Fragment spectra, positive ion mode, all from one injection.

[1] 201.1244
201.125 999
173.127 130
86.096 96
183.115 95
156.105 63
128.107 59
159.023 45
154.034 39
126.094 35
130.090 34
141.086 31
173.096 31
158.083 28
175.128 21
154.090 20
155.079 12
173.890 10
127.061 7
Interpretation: Tentatively CC(C)CC1N=C(O)C(CO)N=C1O (C9H16N2O3, [M+H]+). Retention time: 81 s.

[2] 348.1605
116.071 999 C5H10NO2+
233.097 506 C9H17N2O3S+
229.121 375
244.129 371 C10H18N3O4+
205.101 303 C8H17N2O2S+
157.099 273 C7H13N2O2+
348.160 232 precursor
201.126 166
147.080 148 C10H11O+
346.201 148
262.144 135
230.122 117
253.088 105
341.221 102
129.102 99 C6H13N2O+
101.075 97
189.090 89 C12H13O2+
130.050 76 C5H8NO3+
234.095 75 C13H16NOS+
235.099 73
241.157 72
330.155 71
227.103 69
136.066 66
189.121 66 C8H17N2O3+
207.111 66 C11H15N2O2+
112.084 62
217.085 61 C13H13O3+
Interpretation: Tentative composition C14H26N3O5S+. Estimated probability 0.59. Retention time: 81 s.
Candidates for C14H25N3O5S [M+H]+, with the chance of each: Thr-Met-Pro, CSCCC(NC(=O)C(N)C(C)O)C(=O)N1CCCC1C(=O)O, p=0.14 | other, p=0.86

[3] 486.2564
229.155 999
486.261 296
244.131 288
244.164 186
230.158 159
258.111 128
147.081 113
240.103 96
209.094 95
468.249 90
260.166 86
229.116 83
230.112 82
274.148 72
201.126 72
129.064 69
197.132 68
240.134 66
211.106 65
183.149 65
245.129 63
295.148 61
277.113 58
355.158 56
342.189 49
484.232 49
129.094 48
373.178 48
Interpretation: Formula candidates: C26H36N3O6+ (score 0.12, explains 94%). Retention time: 89 s.

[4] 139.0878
139.088 999 precursor
121.076 245 C7H9N2+ (H2O lost)
108.061 32
109.078 23
120.044 23
111.057 21
Interpretation: Likely formula C7H10N2O ([M+H]+, ion C7H11N2O+). This scan alone may not settle the call. Estimated probability 0.86. Retention time: 92 s.
Candidates for C7H10N2O [M+H]+, with the chance of each: 2-(3-methylpyrazin-2-yl)ethanol, Cc1nccnc1CCO, p=0.27 | 2-(6-methylpyrazin-2-yl)ethanol, Cc1cncc(CCO)n1, p=0.19 | 2-(5-methylpyrazin-2-yl)ethanol, Cc1cnc(CCO)cn1, p=0.04 | 3-(2-methyl-1H-imidazol-5-yl)prop-2-en-1-ol, Cc1ncc(C=CCO)[nH]1, p=0.03 | other, p=0.47

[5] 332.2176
227.175 999 C12H23N2O2+
199.180 472 C11H23N2O+
86.098 437 C5H12N+
217.118 243 C9H17N2O4+
219.136 234
187.107 209 C8H15N2O3+
314.207 165 C15H28N3O4+ (H2O lost)
215.108 151
243.130 148
102.050 137
228.185 132
330.199 124
211.143 122 C11H19N2O2+
244.169 119
201.125 117
284.130 89
220.144 81 C12H18N3O+
313.189 75
213.162 74
187.141 71
166.096 70 C8H12N3O+
167.122 69
170.089 69
128.110 68
215.136 63
199.148 60
173.054 58 C6H9N2O4+
247.103 58
Interpretation: Tentative composition C15H30N3O5+. Estimated probability 0.58. Retention time: 91 s.
Candidates for C15H29N3O5 [M+H]+, with the chance of each: Leu-Leu-Ser, CC(C)CC(N)C(=O)NC(CC(C)C)C(=O)NC(CO)C(=O)O, p=0.21 | Ile-Leu-Ser, CCC(C)C(N)C(=O)NC(CC(C)C)C(=O)NC(CO)C(=O)O, p=0.11 | Leu-Ile-Ser, CCC(C)C(NC(=O)C(N)CC(C)C)C(=O)NC(CO)C(=O)O, p=0.06 | Ile-Ile-Ser, CCC(C)C(N)C(=O)NC(C(=O)NC(CO)C(=O)O)C(C)CC, p=0.06 | other, p=0.56

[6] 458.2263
230.116 999 C14H16NO2+
244.131 925
456.270 147
458.227 123 precursor
245.133 111
229.120 106
215.144 97 C15H19O+
201.125 91
231.118 90
229.157 70
211.107 57 C10H15N2O3+
147.076 57 C5H11N2O3+
187.106 50
228.137 50 C15H18NO+
227.109 46 C15H15O2+
185.095 44 C13H13O+
258.111 42
169.101 41 C13H13+
213.088 39
262.150 37
440.210 35
129.100 31
199.108 30
216.138 30
234.114 29
230.047 28
442.227 28
202.130 27
Interpretation: Likely formula C19H31N5O8 ([M+H]+, ion C19H32N5O8+). Estimated probability 0.76. Retention time: 82 s.
Candidates for C19H31N5O8 [M+H]+, with the chance of each: CC(C)C(NC(=O)C(N)CCC(=O)O)C(=O)N1CCCC1C(=O)NC(CC(N)=O)C(=O)O (in silico), p=0.16 | other, p=0.84

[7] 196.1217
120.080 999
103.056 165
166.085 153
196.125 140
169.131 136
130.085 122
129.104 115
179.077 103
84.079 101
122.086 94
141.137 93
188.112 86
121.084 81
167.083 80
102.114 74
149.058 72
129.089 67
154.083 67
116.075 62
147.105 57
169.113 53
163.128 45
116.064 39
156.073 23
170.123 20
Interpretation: Not annotated. Retention time: 88 s.

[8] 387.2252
203.104 999 C8H15N2O4+
387.225 214
187.111 145 C13H15O+
385.219 104
204.106 99
173.096 96 C12H13O+
116.073 64
371.191 51 C16H27N4O6+ (CH4 lost)
187.084 50
274.123 47
266.130 45
175.095 44 C8H15O4+
288.211 41
221.108 39
175.073 37
198.096 37
215.143 35
190.128 34
151.086 33
372.182 33
128.111 32
157.135 32
171.112 31
212.110 30
217.127 29
336.670 28
197.135 28
201.090 28
Interpretation: Likely formula C17H30N4O6 ([M+H]+, ion C17H31N4O6+). Likely class: Polypeptides. This scan alone may not settle the call. Estimated probability 0.86. Retention time: 83 s.

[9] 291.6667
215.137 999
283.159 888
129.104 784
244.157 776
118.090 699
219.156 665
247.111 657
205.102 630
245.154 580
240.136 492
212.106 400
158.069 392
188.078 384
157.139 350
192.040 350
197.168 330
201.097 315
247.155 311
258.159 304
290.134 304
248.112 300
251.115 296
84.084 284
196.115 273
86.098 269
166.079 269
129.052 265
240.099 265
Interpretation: By mass alone: 86.098 C5H12N+. Commonly read as 86.098 (leucine or isoleucine immonium), though other structures fit. Retention time: 89 s.

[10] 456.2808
244.130 999
456.279 191 precursor
230.112 111
245.127 94 C14H17N2O2+
421.191 57
437.227 56
215.142 52 C15H19O+
436.236 48
147.080 47 C10H11O+
227.103 43 C10H15N2O4+
230.143 39
229.153 38
327.187 35
454.237 34
258.141 32
263.142 31
439.219 31
267.130 28
288.114 28
213.089 27
229.121 26
240.105 26
110.075 25
228.134 24
340.180 23
343.204 22
216.130 21
287.133 21
Interpretation: Tentative composition C21H38N5O6+. This scan alone may not settle the call. Estimated probability 0.80. Retention time: 89 s.

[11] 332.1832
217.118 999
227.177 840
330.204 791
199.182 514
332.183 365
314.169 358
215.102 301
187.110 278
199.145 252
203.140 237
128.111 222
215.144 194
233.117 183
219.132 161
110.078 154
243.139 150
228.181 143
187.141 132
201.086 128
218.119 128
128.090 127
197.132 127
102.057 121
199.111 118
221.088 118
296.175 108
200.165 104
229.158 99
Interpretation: Mass differences fit C5H7NO3 to 203.140. Retention time: 85 s.

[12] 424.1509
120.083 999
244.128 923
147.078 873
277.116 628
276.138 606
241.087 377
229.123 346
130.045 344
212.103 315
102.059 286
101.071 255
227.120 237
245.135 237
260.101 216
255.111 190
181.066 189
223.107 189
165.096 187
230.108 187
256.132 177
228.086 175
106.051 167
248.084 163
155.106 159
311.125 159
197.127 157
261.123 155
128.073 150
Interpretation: By mass alone: 101.071 C4H9N2O+. Retention time: 84 s.

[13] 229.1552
229.154 999 precursor
116.071 509 C5H10NO2+
211.107 139
86.095 56 C5H12N+
129.102 54 C6H13N2O+
169.094 42
181.097 36 C9H13N2O2+ (C2H8O lost)
130.053 34
117.075 33
213.089 28
192.118 24
141.096 19
191.115 19
158.079 18
110.072 17
131.055 16
211.041 15
116.022 15
215.141 14
183.077 14
165.061 12
181.136 12
183.112 12
182.129 11
201.107 11
227.099 11
224.148 9
175.108 8
Interpretation: Likely formula C11H20N2O3 ([M+H]+, ion C11H21N2O3+). Likely class: Carboxylic acids and derivatives. Estimated probability 0.83. Retention time: 93 s.

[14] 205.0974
188.072 999 C11H10NO2+ (NH3 lost)
205.101 350
146.063 121
156.083 75
189.063 45
155.078 38
170.064 32
101.072 30
132.099 27
117.056 27
115.055 24
160.069 24
84.044 22
147.066 20
171.059 17
189.043 16
130.052 14
Interpretation: Likely Tryptophan, NC(Cc1c[nH]c2ccccc12)C(=O)O (C11H12N2O2, [M+H]+). Likely class: Indoles and derivatives. Estimated probability 0.78. Retention time: 88 s.
Candidates for C11H12N2O2 [M+H]+, with the chance of each: Tryptophan, NC(Cc1c[nH]c2ccccc12)C(=O)O, p=0.78 | 2-(1H-indol-3-ylmethylamino)acetic acid, O=C(O)CNCc1c[nH]c2ccccc12, p=0.03 | other, p=0.19

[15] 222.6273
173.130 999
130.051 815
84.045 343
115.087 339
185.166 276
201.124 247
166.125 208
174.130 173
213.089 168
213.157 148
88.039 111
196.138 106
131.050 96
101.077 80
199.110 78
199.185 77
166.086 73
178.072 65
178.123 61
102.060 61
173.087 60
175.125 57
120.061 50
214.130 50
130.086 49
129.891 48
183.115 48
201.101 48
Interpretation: Unassigned. Retention time: 87 s.

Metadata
Sample origin: Staphylococcus caprae
Instrument: maXis
Study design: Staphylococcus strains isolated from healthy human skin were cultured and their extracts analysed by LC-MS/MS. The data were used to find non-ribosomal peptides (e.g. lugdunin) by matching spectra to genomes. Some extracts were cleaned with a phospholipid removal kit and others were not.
Run details: material: bacterial culture supernatant extract; setting: healthy human skin isolate; medium: Tryptic Soy Broth; extract: methanol
Project: Staphylococcus healthy skin isolates
Accession: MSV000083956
